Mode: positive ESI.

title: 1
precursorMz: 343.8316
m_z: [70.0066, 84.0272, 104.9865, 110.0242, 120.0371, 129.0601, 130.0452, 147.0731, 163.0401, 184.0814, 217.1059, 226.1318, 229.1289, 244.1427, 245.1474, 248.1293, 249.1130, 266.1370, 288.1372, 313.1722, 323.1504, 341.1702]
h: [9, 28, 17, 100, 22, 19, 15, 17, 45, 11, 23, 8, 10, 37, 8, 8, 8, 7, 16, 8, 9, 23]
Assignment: Unknown. RT 165 s.

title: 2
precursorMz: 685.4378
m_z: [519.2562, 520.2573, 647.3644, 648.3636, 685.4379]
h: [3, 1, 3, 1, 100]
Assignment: Tentative composition C42H63NaO4P+. This ion alone may not settle the call. RT 469 s.

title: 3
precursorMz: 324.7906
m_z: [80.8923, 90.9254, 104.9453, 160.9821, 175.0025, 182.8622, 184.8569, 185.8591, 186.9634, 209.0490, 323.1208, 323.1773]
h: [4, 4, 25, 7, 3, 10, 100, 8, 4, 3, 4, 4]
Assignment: Likely inorganic or metal-containing ion. Confidence 0.80. RT 436 s.

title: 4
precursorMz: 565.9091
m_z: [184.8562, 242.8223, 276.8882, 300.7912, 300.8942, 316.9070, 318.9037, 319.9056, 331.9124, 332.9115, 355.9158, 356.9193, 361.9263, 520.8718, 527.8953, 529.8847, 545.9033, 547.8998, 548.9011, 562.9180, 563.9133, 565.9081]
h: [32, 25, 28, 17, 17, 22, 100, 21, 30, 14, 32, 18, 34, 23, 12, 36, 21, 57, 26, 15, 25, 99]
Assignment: Likely inorganic or metal-containing ion. Confidence 0.80. RT 558 s.

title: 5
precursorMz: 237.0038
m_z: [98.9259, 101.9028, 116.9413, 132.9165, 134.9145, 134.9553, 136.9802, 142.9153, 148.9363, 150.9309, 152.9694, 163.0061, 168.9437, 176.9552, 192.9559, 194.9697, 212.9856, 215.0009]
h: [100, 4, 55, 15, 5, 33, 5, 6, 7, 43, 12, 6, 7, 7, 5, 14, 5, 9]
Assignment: Likely inorganic or metal-containing ion. Confidence 0.80. RT 125 s.

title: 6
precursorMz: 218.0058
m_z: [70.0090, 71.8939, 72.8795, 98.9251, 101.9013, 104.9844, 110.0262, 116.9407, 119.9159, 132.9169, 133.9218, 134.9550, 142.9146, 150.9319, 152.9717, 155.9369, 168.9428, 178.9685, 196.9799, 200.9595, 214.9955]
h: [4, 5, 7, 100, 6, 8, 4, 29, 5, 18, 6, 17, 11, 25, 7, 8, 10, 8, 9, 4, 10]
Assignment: Likely inorganic or metal-containing ion. A better scan would help confirm this. Confidence 0.55. RT 183 s.

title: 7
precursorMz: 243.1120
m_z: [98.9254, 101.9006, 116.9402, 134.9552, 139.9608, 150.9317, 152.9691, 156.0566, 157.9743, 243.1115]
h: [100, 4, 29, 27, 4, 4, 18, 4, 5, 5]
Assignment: Likely inorganic or metal-containing ion. Confidence 0.80. RT 293 s.

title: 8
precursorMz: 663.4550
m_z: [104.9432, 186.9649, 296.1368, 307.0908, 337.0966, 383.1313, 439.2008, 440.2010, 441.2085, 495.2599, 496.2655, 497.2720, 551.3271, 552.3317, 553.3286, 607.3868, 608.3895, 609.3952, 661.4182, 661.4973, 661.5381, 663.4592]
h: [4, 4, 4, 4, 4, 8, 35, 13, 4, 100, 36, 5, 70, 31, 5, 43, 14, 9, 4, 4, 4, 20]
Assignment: The ion is C42H64O4P+. A better scan would help confirm this. RT 509 s.

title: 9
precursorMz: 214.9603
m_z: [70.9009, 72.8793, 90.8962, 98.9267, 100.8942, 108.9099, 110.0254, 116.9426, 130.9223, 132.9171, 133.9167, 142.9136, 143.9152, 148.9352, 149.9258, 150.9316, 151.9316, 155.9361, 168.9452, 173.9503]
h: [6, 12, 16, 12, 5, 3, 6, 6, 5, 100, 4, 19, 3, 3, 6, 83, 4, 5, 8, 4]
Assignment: Likely inorganic or metal-containing ion. Confidence 0.80. RT 141 s.

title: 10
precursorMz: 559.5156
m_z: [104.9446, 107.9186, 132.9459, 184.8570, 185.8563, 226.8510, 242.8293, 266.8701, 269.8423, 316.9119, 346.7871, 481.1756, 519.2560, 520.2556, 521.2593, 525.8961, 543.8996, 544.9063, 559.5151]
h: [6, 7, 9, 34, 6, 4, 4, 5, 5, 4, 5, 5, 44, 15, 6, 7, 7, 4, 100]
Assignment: Likely inorganic or metal-containing ion. Confidence 0.80. RT 553 s.

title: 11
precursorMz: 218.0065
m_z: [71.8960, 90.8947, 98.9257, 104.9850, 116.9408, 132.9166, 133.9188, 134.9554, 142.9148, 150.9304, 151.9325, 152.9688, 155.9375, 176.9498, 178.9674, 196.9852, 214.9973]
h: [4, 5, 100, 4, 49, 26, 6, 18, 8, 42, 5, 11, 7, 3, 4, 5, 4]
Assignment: Likely inorganic or metal-containing ion. Confidence 0.80. RT 128 s.

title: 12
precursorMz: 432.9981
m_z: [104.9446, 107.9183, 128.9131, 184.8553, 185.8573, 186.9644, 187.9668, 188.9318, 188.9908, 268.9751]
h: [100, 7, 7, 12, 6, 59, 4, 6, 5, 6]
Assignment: Likely inorganic or metal-containing ion. Confidence 0.80. RT 353 s.

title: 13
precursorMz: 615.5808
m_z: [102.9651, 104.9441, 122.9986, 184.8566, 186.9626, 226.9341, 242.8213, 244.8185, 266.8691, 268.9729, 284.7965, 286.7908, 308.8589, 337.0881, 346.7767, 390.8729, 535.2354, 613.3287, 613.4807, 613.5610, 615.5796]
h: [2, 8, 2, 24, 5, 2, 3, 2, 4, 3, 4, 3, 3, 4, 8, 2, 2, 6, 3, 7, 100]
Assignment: Likely inorganic or metal-containing ion. Confidence 0.80. RT 442 s.

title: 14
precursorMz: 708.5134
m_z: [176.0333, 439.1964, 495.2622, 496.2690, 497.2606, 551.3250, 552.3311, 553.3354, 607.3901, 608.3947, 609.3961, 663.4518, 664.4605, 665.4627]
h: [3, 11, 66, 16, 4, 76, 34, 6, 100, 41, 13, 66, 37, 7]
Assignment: Precursor loses C2H7N to 663.4518. Tentative formulas, best first: C37H76NO7P2+, score 0.13. RT 497 s.

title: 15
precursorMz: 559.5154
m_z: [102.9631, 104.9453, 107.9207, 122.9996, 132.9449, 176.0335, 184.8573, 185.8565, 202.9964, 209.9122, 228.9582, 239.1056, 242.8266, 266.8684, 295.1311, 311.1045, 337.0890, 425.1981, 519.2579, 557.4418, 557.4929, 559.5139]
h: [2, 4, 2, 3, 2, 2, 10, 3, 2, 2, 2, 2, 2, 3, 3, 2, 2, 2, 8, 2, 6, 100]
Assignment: Likely inorganic or metal-containing ion. Confidence 0.80. RT 455 s.

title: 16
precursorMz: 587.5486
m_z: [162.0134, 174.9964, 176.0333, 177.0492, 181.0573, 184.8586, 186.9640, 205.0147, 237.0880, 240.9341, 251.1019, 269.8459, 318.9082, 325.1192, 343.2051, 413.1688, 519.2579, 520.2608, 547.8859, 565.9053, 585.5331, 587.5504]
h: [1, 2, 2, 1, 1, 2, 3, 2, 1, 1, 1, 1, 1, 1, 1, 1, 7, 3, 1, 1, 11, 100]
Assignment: Likely inorganic or metal-containing ion. A better scan would help confirm this. Confidence 0.78. RT 544 s.

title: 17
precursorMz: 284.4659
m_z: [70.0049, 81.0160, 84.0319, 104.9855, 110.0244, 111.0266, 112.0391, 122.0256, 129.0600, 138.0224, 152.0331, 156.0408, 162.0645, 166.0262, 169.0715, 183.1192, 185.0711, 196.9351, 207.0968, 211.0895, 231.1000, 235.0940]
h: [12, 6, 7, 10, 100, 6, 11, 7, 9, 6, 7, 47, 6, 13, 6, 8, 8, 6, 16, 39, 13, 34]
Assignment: No annotation. RT 185 s.

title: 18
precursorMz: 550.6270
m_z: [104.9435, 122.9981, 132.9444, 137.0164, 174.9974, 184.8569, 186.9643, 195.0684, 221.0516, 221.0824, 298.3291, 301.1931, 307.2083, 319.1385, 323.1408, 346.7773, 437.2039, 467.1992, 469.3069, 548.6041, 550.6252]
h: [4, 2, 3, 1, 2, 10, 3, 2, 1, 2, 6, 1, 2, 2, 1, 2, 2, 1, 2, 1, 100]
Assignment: Likely inorganic or metal-containing ion. A better scan would help confirm this. Confidence 0.75. RT 455 s.

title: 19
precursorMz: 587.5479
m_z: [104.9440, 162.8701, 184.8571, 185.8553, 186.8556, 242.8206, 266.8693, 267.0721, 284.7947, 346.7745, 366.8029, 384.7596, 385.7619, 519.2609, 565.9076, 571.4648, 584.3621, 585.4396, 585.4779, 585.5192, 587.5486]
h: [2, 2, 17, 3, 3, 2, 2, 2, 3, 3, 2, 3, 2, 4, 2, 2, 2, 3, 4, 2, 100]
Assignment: Likely inorganic or metal-containing ion. Confidence 0.80. RT 417 s.

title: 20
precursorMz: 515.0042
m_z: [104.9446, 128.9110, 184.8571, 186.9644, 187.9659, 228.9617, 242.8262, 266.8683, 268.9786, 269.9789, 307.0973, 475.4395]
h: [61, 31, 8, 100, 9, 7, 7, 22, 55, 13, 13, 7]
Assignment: Likely inorganic or metal-containing ion. Confidence 0.80. RT 353 s.

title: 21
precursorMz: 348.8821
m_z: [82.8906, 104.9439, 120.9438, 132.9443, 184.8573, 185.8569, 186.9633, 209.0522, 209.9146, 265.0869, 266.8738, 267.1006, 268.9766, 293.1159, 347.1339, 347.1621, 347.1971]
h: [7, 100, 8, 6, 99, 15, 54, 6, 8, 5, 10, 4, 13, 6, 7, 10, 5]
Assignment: Likely inorganic or metal-containing ion. Confidence 0.80. RT 438 s.

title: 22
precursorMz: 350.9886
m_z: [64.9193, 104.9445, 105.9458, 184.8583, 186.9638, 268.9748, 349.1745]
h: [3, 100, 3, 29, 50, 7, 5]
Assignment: Likely inorganic or metal-containing ion. Confidence 0.80. RT 370 s.

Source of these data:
Organism: Akkermansia muciniphila
Mass spectrometer: impact HD
Study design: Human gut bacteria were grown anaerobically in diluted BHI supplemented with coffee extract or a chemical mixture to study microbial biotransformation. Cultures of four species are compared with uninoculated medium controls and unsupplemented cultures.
Strain: ATCC BAA-835
Treatment: coffee extract
Extract: 50% methanol-water
Time: 48 h
Setting: anaerobic
Medium: diluted BHI
Project: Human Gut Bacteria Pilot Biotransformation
